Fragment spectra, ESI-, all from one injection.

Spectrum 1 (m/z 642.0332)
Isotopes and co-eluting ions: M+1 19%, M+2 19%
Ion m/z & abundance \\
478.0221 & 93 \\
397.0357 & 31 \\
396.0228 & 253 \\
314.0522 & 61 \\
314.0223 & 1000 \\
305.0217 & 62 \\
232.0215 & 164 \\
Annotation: Formula candidates: C27H16NO18- (100% of fragment height). Elutes at 5.2 min.

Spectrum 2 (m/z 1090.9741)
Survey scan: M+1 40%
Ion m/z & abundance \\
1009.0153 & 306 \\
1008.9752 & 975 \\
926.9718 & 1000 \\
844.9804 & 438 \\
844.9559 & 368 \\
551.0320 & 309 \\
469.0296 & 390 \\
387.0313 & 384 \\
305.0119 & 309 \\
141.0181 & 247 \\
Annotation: Reads as salt cluster ion (C24H39O28PNa9K2-). A better scan would help confirm this. Elutes at 5.2 min.

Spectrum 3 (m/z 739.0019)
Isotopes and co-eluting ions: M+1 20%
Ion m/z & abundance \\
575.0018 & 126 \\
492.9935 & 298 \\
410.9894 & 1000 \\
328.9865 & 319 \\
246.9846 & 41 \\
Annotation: Reads as salt cluster ion (C14H23N2O21Na8-). Elutes at 5.2 min.

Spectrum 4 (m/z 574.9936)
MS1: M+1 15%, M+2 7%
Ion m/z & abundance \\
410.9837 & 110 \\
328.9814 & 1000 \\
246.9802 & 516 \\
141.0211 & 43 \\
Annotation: Likely inorganic or metal-containing ion. Elutes at 5.2 min.

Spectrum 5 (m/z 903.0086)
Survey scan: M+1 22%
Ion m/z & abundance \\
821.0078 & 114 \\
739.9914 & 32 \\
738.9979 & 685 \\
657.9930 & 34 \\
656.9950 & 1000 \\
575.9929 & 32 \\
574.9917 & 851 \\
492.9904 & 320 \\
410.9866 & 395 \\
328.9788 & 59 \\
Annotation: Reads as salt cluster ion (C20H31O22F3Na8K-). Elutes at 5.2 min.

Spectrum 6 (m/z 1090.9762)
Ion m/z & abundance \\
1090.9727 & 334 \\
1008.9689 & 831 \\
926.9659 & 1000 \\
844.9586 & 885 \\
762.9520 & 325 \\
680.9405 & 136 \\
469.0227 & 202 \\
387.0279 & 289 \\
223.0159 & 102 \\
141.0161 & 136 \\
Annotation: Reads as salt cluster ion (C24H39O28PNa9K2-). The spectrum may be mixed. Elutes at 5.2 min.

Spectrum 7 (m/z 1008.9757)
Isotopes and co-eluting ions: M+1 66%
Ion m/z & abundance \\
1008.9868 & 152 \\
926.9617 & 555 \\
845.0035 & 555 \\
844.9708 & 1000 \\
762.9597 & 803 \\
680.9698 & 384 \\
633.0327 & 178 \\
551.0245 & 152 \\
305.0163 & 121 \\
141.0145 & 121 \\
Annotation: Reads as salt cluster ion (C22H36O26PNa8K2-). A better scan would help confirm this. Elutes at 5.2 min.

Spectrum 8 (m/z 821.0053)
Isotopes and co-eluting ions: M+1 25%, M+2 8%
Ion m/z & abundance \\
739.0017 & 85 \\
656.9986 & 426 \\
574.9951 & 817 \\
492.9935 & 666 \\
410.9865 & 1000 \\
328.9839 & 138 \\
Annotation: Reads as salt cluster ion (C16H26N2O23Na9-). A better scan would help confirm this. Elutes at 5.3 min.

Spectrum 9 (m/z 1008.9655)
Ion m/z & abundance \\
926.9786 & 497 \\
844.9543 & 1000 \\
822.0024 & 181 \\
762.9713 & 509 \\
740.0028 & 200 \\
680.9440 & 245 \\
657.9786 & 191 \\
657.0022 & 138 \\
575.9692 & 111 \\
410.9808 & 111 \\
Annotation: Reads as salt cluster ion (C22H36O26PNa8K2-). A better scan would help confirm this. Elutes at 5.3 min.

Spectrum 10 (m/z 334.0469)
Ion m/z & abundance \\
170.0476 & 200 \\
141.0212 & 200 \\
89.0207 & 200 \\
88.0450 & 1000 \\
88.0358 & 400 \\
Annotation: Formula candidates: C15H10F2N3O2S- (100% of fragment height); C15H13FN3OS2- (85% of fragment height). Elutes at 5.4 min.

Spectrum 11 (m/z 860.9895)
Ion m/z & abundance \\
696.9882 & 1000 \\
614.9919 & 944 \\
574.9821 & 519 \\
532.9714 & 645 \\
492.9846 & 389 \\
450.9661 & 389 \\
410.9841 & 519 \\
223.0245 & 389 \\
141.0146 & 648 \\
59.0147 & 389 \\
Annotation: Fragments with one fitting formula: 59.0147 C2H3O2-. Elutes at 5.4 min.

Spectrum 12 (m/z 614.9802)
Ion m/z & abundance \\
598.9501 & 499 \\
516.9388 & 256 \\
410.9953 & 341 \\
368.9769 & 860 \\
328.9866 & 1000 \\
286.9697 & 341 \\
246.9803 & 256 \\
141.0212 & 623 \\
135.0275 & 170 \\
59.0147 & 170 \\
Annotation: Likely inorganic or metal-containing ion. A better scan would help confirm this. Elutes at 5.4 min.

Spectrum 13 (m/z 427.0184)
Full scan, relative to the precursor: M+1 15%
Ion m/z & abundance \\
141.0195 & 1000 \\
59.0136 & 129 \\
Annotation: Reads as salt cluster ion (C10H16O11Na5-). Elutes at 5.5 min.

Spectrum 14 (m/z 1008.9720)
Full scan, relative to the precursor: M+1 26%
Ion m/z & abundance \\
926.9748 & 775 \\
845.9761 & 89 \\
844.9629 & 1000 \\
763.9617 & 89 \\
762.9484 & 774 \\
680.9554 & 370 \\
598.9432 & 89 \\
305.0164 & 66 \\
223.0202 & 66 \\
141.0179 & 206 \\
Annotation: Reads as salt cluster ion (C22H36O26PNa8K2-). Elutes at 5.5 min.

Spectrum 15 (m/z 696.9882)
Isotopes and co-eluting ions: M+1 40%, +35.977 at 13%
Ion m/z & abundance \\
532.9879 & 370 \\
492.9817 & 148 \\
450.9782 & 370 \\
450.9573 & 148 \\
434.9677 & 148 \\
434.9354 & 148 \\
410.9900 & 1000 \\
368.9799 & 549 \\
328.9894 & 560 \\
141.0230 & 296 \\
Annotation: Likely inorganic or metal-containing ion. Elutes at 5.5 min.

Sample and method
Species: Homo sapiens
MS platform: ABI Sciex 6600 TripleTOF
Genotype: circLARP2 knockout
Strain: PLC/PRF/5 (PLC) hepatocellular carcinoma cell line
Material: Cultured cells
Sample: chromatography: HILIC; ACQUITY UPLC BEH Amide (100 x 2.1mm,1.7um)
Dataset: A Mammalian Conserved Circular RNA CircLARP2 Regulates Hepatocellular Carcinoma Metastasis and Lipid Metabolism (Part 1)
